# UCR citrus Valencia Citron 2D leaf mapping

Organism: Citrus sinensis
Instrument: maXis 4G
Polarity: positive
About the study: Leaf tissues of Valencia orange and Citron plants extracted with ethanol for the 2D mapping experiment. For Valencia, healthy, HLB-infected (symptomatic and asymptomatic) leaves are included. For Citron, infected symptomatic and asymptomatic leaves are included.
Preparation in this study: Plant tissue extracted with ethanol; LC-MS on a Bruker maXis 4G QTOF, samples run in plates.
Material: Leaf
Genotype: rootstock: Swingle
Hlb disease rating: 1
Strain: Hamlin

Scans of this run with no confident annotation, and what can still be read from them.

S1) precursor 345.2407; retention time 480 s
81.0307	659	C3H6NaO+
81.0693	74	C6H9+
95.0852	84	C7H11+
107.0863	57	C8H11+
125.0579	580	C5H10NaO2+
143.0690	128
147.1150	64
163.1504	68
183.1002	70
243.1724	739
244.1770	163
261.1843	140
327.1586	98
345.2390	999	C20H34NaO3+ (precursor)
What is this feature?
Likely formula C20H34O3 ([M+Na]+, ion C20H34NaO3+).
Structure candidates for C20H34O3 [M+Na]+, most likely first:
- CC(C)CC(=O)OC1CC2(C)OC(C)(C)C1CC1C(C)CCC12: 0.11
- CC1=CCC2(C)CCC(O)(C(C)C)C2C(OC(=O)CC(C)C)C1: 0.05
- CCC(C)C(=O)OC(C)(C)C12CC3CC(C1)C(C(C)(C)O)(C3)C2: 0.04
- not listed: 0.80

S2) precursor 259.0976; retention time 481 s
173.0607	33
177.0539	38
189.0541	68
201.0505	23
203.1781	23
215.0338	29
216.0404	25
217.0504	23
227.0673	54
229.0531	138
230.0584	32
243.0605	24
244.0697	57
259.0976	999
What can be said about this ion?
The ion is C15H15O4+.

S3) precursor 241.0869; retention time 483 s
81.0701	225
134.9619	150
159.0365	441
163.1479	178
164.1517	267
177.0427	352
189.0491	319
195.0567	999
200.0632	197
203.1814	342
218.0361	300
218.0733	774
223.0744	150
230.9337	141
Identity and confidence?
Best ion formula, uncertain: C15H13O3+. This scan alone may not settle the call. Some main peaks are unassigned, so the spectrum may be mixed.

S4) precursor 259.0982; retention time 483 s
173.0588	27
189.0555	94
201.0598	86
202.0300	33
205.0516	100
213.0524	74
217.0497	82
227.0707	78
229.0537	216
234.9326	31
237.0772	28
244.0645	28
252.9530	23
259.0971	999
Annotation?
The ion is C15H15O4+. This scan alone may not settle the call.

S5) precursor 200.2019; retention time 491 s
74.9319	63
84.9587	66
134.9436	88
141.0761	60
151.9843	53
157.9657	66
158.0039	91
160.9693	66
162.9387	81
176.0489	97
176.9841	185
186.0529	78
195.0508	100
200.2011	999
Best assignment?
Best ion formula, uncertain: C12H26NO+. This scan alone may not settle the call.

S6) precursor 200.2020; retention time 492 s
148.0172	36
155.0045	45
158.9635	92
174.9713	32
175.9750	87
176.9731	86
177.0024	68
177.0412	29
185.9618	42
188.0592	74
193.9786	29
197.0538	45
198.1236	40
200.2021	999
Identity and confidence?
Best ion formula, uncertain: C12H26NO+. This scan alone may not settle the call.

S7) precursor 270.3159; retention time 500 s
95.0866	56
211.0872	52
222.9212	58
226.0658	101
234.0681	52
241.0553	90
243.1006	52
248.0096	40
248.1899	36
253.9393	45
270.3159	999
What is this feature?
Best ion formula, uncertain: C18H40N+.

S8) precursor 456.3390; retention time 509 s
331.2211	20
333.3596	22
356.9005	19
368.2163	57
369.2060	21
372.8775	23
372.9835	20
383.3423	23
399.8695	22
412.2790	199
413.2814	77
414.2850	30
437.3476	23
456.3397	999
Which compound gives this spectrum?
Best ion formula, uncertain: C31H42N3+.

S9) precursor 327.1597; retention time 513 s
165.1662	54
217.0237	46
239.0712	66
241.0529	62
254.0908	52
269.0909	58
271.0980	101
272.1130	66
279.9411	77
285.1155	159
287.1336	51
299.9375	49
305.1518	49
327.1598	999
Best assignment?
The ion is C20H23O4+. This scan alone may not settle the call.

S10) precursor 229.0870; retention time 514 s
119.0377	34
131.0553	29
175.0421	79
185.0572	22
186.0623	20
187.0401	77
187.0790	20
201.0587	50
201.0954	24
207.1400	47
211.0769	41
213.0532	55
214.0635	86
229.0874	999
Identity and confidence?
Best ion formula, uncertain: C14H13O3+.

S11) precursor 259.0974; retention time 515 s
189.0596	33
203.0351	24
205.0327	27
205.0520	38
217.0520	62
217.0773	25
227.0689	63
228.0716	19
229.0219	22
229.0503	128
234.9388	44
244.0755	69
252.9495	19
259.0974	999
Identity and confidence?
Likely formula C15H14O4 ([M+H]+, ion C15H15O4+).

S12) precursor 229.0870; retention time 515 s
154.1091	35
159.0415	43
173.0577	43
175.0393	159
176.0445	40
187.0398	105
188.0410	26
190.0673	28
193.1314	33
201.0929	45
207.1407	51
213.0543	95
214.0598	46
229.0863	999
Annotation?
Best ion formula, uncertain: C14H13O3+.

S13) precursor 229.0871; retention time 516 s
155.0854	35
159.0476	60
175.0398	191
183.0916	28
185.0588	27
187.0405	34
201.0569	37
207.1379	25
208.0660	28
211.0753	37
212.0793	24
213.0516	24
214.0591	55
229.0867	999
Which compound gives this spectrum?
The ion is C14H13O3+.

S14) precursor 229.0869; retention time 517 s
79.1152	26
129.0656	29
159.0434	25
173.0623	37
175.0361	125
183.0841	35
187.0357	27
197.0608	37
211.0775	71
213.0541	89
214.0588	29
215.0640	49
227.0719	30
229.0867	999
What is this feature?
Best ion formula, uncertain: C14H13O3+.

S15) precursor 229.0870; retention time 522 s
83.0519	26
120.0897	22
141.0720	24
175.0402	251	C10H7O3+ (C4H6 lost)
176.0459	32
187.0396	66	C11H7O3+ (C3H6 lost)
197.0603	27	C13H9O2+ (CH4O lost)
200.0538	22
204.9686	38
208.0672	26
211.0785	36
213.0521	63
214.0607	97
229.0861	999	C14H13O3+ (precursor)
What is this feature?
Best ion formula, uncertain: C14H13O3+.
Structure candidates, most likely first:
- Seselin, CC1(C)C=Cc2c(ccc3ccc(=O)oc23)O1 as [M+H]+: 0.25
- Marmesin, CC(C)(O)C1Cc2cc3ccc(=O)oc3cc2O1 as [M+H-H2O]+: 0.11
- 2,2-dimethylpyrano[3,2-c]chromen-5-one, CC1(C)C=Cc2c(c3ccccc3oc2=O)O1 as [M+H]+: 0.08
- not listed: 0.56

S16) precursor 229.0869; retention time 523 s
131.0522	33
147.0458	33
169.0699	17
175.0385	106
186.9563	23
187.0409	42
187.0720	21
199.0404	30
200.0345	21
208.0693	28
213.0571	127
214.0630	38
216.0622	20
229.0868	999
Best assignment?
Best ion formula, uncertain: C14H13O3+.

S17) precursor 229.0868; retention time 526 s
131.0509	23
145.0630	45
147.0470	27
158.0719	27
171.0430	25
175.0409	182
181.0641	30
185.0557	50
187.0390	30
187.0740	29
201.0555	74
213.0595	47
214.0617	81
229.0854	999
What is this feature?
The ion is C14H13O3+.

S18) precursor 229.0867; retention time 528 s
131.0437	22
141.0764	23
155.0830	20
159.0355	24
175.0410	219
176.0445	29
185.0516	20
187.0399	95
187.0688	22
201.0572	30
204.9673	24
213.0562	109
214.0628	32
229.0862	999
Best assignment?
Best ion formula, uncertain: C14H13O3+.

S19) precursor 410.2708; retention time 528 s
86.0269	35
121.0291	418	C7H5O2+
122.0304	30
131.0831	32
164.0730	71
180.0658	205	C9H10NO3+
261.1194	30
275.9513	32
303.8880	31
342.2079	45	C21H28NO3+ (C5H8 lost)
357.6762	39
368.1427	32
395.8107	32
410.2704	999	C26H36NO3+ (precursor)
What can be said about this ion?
Best ion formula, uncertain: C26H36NO3+. This scan alone may not settle the call.

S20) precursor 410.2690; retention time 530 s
121.0274	744	C7H5O2+
121.0633	94	C8H9O+
164.0650	62
180.0663	315	C9H10NO3+
181.0695	93
220.1718	53
223.8574	53
232.9485	58
241.0509	58
256.8459	84
352.8813	69
356.0160	65
356.9887	55
410.2714	999	C26H36NO3+ (precursor)
Which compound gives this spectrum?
Best ion formula, uncertain: C26H36NO3+. This scan alone may not settle the call.

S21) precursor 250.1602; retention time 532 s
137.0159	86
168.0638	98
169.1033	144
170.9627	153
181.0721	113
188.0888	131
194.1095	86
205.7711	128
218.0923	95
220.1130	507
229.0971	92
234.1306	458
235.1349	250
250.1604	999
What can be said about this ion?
The ion is C18H20N+. This scan alone may not settle the call.

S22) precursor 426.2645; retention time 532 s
87.0102	113
216.9221	87
241.0779	109
269.0797	117	C16H13O4+
269.1194	95	C17H17O3+
314.1550	87
323.1694	122
325.1400	115
326.1487	93
340.1614	80
360.0963	82
381.2067	999	C24H29O4+ (C2H7N lost)
382.2060	305
406.1448	84
What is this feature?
Best ion formula, uncertain: C26H36NO4+. This scan alone may not settle the call.

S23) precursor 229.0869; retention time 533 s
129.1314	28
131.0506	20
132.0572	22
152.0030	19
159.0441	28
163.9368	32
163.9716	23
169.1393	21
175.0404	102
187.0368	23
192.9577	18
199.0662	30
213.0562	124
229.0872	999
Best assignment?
Best ion formula, uncertain: C14H13O3+.

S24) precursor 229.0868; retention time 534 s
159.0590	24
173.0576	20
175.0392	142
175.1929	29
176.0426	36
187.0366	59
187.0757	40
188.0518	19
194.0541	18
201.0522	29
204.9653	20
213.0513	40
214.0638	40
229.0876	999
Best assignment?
Best ion formula, uncertain: C14H13O3+.

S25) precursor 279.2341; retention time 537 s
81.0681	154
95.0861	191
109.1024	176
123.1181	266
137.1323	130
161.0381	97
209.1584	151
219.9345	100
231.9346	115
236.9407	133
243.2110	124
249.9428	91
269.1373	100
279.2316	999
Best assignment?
Best ion formula, uncertain: C18H31O2+.

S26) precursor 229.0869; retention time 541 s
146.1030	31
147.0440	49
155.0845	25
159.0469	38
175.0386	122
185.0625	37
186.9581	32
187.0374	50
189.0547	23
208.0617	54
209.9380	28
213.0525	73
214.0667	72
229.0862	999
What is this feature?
Best ion formula, uncertain: C14H13O3+.

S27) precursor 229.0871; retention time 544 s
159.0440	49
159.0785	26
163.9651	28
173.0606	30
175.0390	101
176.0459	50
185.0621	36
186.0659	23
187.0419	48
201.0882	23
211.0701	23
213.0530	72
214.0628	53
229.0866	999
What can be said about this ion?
The ion is C14H13O3+.

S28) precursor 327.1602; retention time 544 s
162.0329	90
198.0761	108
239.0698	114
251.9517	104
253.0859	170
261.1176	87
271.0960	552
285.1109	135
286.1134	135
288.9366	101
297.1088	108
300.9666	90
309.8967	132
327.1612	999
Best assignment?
Best ion formula, uncertain: C20H23O4+.

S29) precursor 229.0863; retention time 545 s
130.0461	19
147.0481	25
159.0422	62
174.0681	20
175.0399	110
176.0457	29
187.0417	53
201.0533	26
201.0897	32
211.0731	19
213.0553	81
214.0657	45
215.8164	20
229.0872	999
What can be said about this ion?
The ion is C14H13O3+.
